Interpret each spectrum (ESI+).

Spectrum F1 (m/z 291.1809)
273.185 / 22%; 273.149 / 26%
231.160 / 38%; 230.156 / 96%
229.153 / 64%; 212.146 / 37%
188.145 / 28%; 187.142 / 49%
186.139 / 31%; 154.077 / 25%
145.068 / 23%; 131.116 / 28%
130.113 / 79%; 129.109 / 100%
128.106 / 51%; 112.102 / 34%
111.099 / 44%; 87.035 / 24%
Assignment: Not annotated. Retention 8.0 min.

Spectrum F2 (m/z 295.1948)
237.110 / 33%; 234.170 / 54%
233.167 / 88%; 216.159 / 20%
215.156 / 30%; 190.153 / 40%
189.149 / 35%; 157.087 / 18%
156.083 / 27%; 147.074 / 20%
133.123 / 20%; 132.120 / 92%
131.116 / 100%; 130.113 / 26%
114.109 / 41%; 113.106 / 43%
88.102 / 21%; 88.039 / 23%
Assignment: Not annotated. Retention 8.0 min.

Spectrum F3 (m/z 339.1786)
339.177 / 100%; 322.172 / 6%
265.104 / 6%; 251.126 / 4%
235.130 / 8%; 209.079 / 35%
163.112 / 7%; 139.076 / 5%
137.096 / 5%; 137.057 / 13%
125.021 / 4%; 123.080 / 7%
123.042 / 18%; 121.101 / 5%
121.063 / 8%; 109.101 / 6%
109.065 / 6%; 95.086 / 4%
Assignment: Fragments with one fitting formula: 163.112 C11H15O+, 139.076 C8H11O2+, 137.096 C9H13O+, 121.101 C9H13+, 109.101 C8H13+, 109.065 C7H9O+, 95.086 C7H11+. Ranked ion formulas (unconfirmed): C16H28NaO6+ (88% of fragment height). Retention 9.0 min.

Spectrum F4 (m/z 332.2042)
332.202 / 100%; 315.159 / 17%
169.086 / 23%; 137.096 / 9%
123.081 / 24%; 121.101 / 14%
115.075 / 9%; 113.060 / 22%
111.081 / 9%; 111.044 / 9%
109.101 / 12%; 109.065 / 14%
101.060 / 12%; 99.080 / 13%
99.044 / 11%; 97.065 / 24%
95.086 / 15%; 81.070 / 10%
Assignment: Fragments with one fitting formula: 137.096 C9H13O+, 121.101 C9H13+, 115.075 C6H11O2+, 113.060 C6H9O2+, 111.081 C7H11O+, 111.044 C6H7O2+, 109.101 C8H13+, 109.065 C7H9O+, 101.060 C5H9O2+, 99.080 C6H11O+, 99.044 C5H7O2+, 97.065 C6H9O+, 95.086 C7H11+, 81.070 C6H9+. Retention 9.3 min.

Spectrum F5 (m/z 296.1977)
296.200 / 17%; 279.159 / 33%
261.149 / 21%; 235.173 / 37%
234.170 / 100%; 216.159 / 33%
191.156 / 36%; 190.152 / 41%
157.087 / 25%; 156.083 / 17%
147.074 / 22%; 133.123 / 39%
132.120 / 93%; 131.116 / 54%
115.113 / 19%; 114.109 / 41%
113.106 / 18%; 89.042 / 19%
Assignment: No annotation. Retention 8.0 min.

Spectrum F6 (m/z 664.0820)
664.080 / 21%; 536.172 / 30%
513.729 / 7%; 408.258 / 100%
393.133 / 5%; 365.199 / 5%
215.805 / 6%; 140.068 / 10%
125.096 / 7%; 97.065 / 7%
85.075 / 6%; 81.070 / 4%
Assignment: Fragments with one fitting formula: 125.096 C8H13O+, 97.065 C6H9O+. Retention 8.2 min.

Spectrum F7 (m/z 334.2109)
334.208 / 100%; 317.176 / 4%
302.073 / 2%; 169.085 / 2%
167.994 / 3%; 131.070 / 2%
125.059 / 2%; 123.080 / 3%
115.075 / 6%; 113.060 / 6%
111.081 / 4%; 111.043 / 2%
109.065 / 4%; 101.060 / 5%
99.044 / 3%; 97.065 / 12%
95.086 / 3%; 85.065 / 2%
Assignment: Tentative composition C20H29O4+. The selected precursor is its M+1 isotope peak. Retention 9.3 min.

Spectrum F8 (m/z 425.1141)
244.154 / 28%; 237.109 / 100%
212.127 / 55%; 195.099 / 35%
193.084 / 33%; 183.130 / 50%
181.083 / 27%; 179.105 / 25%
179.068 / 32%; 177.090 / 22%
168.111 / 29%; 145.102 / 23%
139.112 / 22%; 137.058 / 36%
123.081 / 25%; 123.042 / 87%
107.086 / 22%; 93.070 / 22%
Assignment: Fragments with one fitting formula: 145.102 C11H13+, 139.112 C9H15O+, 107.086 C8H11+, 93.070 C7H9+. Retention 8.0 min.

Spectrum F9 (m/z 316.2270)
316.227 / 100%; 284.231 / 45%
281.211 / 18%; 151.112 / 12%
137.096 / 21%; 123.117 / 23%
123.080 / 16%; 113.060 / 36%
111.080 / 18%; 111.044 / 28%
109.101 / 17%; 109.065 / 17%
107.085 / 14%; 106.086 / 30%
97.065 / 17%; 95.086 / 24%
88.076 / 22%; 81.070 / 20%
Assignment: Tentative composition C20H30NO2+. Retention 9.7 min.
Fragment ions: 81.070 C6H9+; 88.076 C4H10NO+; 95.086 C7H11+; 97.065 C6H9O+; 106.086 C4H12NO2+; 107.085 C8H11+; 109.065 C7H9O+; 109.101 C8H13+; 111.044 C6H7O2+; 111.080 C7H11O+; 113.060 C6H9O2+; 123.117 C9H15+ loss of C11H15NO2; 137.096 C9H13O+ loss of C11H17NO; 151.112 C10H15O+ loss of C10H15NO; 316.227 C20H30NO2+ precursor

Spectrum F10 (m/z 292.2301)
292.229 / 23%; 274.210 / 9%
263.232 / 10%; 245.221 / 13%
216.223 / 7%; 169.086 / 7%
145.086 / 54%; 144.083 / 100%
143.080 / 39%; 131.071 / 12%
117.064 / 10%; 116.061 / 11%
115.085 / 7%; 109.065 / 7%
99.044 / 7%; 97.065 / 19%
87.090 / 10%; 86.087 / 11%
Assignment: Unassigned. Retention 8.9 min.

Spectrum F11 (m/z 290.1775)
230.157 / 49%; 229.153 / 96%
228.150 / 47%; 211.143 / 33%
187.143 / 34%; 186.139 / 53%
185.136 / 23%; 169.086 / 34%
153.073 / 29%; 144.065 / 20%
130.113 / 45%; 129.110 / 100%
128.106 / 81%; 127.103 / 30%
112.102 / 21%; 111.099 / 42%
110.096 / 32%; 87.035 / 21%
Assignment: Neutral losses: C2H4O2 to 230.157. Retention 8.0 min.

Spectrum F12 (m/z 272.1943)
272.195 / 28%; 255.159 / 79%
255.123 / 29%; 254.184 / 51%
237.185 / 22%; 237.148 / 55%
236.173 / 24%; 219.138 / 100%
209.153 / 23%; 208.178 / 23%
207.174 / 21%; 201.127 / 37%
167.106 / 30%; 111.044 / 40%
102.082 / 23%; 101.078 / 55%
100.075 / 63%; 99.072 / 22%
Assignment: Neutral losses: H2O to 254.184, 2 H2O to 236.173, CH2O2 + H2O to 208.178. Retention 7.7 min.

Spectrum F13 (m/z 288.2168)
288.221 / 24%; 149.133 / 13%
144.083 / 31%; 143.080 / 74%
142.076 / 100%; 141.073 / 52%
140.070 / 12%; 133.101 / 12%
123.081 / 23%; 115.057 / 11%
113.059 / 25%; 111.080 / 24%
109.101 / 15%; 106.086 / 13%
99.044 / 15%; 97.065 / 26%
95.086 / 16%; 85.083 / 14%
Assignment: Tentative composition C15H30NO4+. This spectrum alone may not be enough to confirm it. Retention 8.9 min.

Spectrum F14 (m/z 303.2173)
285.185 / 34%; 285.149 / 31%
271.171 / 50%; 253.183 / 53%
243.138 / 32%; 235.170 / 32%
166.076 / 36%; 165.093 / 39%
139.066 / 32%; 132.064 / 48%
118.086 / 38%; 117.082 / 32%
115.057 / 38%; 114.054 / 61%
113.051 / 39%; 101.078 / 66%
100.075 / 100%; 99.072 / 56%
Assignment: No confident match or formula. Retention 9.2 min.

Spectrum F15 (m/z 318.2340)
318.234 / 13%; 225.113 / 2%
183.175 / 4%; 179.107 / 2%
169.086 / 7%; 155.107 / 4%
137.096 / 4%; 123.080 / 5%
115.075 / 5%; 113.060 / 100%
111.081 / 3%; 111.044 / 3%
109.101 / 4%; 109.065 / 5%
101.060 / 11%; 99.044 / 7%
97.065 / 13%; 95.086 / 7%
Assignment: Fragments with one fitting formula: 113.060 C6H9O2+, 109.065 C7H9O+, 101.060 C5H9O2+, 99.044 C5H7O2+, 97.065 C6H9O+, 95.086 C7H11+. Retention 9.4 min.

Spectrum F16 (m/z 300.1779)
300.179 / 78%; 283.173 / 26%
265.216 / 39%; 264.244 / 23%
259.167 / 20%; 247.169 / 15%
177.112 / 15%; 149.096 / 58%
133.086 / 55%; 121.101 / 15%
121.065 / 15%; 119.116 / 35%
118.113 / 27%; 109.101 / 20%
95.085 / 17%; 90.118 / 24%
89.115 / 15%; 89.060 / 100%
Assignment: Fragments with one fitting formula: 133.086 C6H13O3+, 121.101 C9H13+, 109.101 C8H13+, 95.085 C7H11+, 89.060 C4H9O2+. Commonly read as 133.086 (polyethylene glycol unit), 89.060 (polyethylene glycol unit), though other structures fit. Retention 9.4 min.

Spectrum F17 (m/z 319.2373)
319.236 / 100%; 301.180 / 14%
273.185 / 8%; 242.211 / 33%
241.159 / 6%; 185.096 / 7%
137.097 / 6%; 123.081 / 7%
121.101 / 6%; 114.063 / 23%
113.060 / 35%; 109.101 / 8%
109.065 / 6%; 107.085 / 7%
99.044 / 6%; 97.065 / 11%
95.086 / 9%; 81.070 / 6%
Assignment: Fragments with one fitting formula: 137.097 C9H13O+, 121.101 C9H13+, 113.060 C6H9O2+, 109.101 C8H13+, 109.065 C7H9O+, 107.085 C8H11+, 99.044 C5H7O2+, 97.065 C6H9O+, 95.086 C7H11+, 81.070 C6H9+. Retention 9.4 min.

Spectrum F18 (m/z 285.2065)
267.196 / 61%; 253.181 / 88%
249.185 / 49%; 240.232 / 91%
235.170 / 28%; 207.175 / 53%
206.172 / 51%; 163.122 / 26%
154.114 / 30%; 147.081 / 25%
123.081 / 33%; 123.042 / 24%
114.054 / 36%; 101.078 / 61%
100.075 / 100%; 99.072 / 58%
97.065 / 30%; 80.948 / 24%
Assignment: Neutral losses: H2O to 267.196, CH4O to 253.181, 2 H2O to 249.185. Fragments with one fitting formula: 97.065 C6H9O+. Retention 9.2 min.

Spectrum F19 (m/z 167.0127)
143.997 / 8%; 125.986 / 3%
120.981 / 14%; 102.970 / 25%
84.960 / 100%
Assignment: Reads as inorganic or metal-containing ion. Retention 8.4 min.

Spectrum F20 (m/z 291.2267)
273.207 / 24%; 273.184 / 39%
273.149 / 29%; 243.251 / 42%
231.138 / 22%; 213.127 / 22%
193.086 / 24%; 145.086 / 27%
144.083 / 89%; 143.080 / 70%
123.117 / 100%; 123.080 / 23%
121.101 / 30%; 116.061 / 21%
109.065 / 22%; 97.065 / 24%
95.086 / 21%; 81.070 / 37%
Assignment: Fragments with one fitting formula: 81.070 C6H9+. Retention 8.9 min.

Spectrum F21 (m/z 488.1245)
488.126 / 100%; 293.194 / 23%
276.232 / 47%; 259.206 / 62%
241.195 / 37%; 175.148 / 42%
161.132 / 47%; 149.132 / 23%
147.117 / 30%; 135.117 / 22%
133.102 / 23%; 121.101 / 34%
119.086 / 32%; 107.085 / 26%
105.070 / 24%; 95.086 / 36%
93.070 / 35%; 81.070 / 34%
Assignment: Fragments with one fitting formula: 161.132 C12H17+, 149.132 C11H17+, 147.117 C11H15+, 135.117 C10H15+, 133.102 C10H13+, 121.101 C9H13+, 119.086 C9H11+, 107.085 C8H11+, 105.070 C8H9+, 95.086 C7H11+, 93.070 C7H9+, 81.070 C6H9+. Retention 8.3 min.

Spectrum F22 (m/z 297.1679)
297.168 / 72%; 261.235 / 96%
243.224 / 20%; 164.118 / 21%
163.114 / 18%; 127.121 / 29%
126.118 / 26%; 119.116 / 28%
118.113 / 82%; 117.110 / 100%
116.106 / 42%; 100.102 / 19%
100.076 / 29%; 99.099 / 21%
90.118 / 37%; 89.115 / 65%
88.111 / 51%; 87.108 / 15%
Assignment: Fragments with one fitting formula: 164.118 C9H14N3+, 100.076 C5H10NO+. Retention 9.4 min.

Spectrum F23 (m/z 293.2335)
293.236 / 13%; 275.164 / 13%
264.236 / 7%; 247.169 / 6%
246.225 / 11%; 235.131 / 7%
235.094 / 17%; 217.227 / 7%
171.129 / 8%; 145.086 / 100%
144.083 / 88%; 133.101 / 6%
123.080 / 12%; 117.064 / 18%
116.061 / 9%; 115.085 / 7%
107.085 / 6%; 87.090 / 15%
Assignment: Unassigned. Retention 8.9 min.

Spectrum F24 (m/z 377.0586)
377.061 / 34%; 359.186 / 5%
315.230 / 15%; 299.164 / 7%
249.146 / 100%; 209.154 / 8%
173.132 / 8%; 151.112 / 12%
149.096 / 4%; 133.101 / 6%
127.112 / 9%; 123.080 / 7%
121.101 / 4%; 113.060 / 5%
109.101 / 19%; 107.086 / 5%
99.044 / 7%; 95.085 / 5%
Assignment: Fragments with one fitting formula: 173.132 C13H17+, 151.112 C10H15O+, 133.101 C10H13+, 127.112 C8H15O+, 109.101 C8H13+, 107.086 C8H11+, 99.044 C5H7O2+. Retention 8.8 min.

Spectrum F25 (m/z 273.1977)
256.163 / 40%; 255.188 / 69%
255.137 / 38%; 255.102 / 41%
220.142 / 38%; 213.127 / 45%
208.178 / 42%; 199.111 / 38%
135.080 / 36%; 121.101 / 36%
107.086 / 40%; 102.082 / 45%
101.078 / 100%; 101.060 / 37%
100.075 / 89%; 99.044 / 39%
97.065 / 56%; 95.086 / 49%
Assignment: Neutral losses: H2O to 255.188. Fragments with one fitting formula: 135.080 C9H11O+, 121.101 C9H13+, 107.086 C8H11+, 97.065 C6H9O+, 95.086 C7H11+. Retention 7.7 min.

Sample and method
Source given for the study: environmental samples
Mass spectrometer: Q Exactive
This injection: extract: PPL solid-phase extraction, methanol eluate; setting: dark incubation experiment; time: initial; material: seawater dissolved organic matter extract
Data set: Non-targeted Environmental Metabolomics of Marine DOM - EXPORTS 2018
